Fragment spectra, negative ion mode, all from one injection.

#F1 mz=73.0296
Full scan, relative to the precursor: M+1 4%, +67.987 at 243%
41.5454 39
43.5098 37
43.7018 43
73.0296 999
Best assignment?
Best ion formula, uncertain: C3H5O2-. A better scan would help confirm this. Observed at 18.0 min. Energy setting: 77.

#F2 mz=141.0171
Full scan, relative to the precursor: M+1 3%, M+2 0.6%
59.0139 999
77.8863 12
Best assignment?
Best ion formula, uncertain: C4H6NaO4-. This ion alone may not settle the call. Confidence 0.74. Observed at 18.0 min. Energy setting: 77.
Peaks: 59.0139 = C2H3O2- (C2H3NaO2 lost)

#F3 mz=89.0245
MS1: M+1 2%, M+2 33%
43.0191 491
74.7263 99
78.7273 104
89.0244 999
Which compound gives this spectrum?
Ion formula C3H5O3-; adduct and structure open. A better scan would help confirm this. Confidence 0.98. Observed at 18.0 min. Energy setting: 77.
Peaks: 43.0191 = C2H3O- (CH2O2 lost); 89.0244 = C3H5O3- (precursor)

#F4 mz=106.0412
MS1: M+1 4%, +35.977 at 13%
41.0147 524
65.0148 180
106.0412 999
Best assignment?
Ion C5H4N3-, likely [M-H]- of C5H5N3; structure open. Confidence 0.90. Observed at 18.0 min. Energy setting: 77.
Peaks: 65.0148 = C3HN2- (C2H3N lost); 106.0412 = C5H4N3- (precursor)
Ranked candidates for C5H5N3 [M-H]-: 5-ethynyl-1H-imidazol-2-amine, C#Cc1cnc(N)[nH]1 10%; CC(CC#N)=NC#N (in silico) 4%; none of these 86%

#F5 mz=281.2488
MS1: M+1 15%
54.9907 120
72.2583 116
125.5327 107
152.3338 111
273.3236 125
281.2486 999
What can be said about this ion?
Ion formula C18H33O2-; adduct and structure open. A better scan would help confirm this. Observed at 18.0 min. Energy setting: 77.

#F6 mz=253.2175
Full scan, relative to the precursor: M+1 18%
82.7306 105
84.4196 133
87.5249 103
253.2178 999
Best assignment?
Ion formula C16H29O2-; adduct and structure open. A better scan would help confirm this. Observed at 18.0 min. Energy setting: 77.

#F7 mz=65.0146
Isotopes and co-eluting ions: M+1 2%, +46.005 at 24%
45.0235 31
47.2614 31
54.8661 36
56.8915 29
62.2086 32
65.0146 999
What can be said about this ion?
Ion formula C3HN2-; adduct and structure open. This ion alone may not settle the call. Observed at 18.0 min. Energy setting: 77.

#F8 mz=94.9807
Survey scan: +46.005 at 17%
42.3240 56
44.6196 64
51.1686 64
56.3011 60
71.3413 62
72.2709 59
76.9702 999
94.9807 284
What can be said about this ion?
Ion formula CH3O3S-; adduct and structure open. A better scan would help confirm this. Confidence 0.98. Observed at 18.0 min. Energy setting: 77.
Peaks: 76.9702 = CHO2S- (H2O lost); 94.9807 = CH3O3S- (precursor)
Ranked candidates for CH4O3S [M-H]-: Methanesulfonic acid, CS(=O)(=O)O 26%; C=S(=O)(O)O 6%; hydroxymethanesulfinic acid, O=S(O)CO 3%; none of these 65%

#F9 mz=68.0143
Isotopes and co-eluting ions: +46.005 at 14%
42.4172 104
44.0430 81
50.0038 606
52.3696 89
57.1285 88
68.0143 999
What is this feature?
Ion C3H2NO-, likely [M-H]- of C3H3NO; structure open. A better scan would help confirm this. Confidence 0.85. Observed at 18.0 min. Energy setting: 77.
Peaks: 50.0038 = C3N- (H2O lost); 68.0143 = C3H2NO- (precursor)

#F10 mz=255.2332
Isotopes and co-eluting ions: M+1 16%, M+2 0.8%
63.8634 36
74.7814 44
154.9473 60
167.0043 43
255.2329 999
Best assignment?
Ion formula C16H31O2-; adduct and structure open. A better scan would help confirm this. Observed at 18.0 min. Energy setting: 77.

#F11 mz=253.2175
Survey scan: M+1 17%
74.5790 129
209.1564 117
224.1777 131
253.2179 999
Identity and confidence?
Ion formula C16H29O2-; adduct and structure open. A better scan would help confirm this. Observed at 18.0 min. Energy setting: 77.

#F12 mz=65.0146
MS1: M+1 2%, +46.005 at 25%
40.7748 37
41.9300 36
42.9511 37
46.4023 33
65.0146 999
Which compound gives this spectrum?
Ion formula C3HN2-; adduct and structure open. A better scan would help confirm this. Observed at 18.0 min. Energy setting: 77.

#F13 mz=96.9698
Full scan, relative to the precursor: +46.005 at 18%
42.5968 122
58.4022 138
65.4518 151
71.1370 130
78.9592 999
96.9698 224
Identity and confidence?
Best ion formula, uncertain: CH2ClO3-. A better scan would help confirm this. Confidence 0.90. Observed at 18.0 min. Energy setting: 77.
Peaks: 78.9592 = CClO2- (H2O lost); 96.9698 = CH2ClO3- (precursor)
Ranked candidates for CH3ClO3 [M-H]-: chloromethanetriol, OC(O)(O)Cl 23%; none of these 77%

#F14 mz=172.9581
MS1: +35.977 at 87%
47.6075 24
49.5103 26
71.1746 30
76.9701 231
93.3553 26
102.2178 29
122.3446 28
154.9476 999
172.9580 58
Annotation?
Best ion formula, uncertain: C2H5O5S2-. A better scan would help confirm this. Confidence 0.70. Observed at 18.0 min. Energy setting: 77.
Peaks: 76.9701 = CHO2S- (CH4O3S lost); 154.9476 = C2H3O4S2- (H2O lost); 172.9580 = C2H5O5S2- (precursor)

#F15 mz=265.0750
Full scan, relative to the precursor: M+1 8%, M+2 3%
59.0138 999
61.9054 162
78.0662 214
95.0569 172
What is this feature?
Best ion formula, uncertain: C10H17O6S-. A better scan would help confirm this. Confidence 0.86. Observed at 18.0 min. Energy setting: 77.
Peaks: 59.0138 = C2H3O2-

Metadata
Species: Escherichia coli
Mass spectrometer: Thermo Orbitrap Exploris 240
This injection: dose: 4x MIC; material: bacterial cell pellet; strain: clinical isolate; time: 0 h
Project: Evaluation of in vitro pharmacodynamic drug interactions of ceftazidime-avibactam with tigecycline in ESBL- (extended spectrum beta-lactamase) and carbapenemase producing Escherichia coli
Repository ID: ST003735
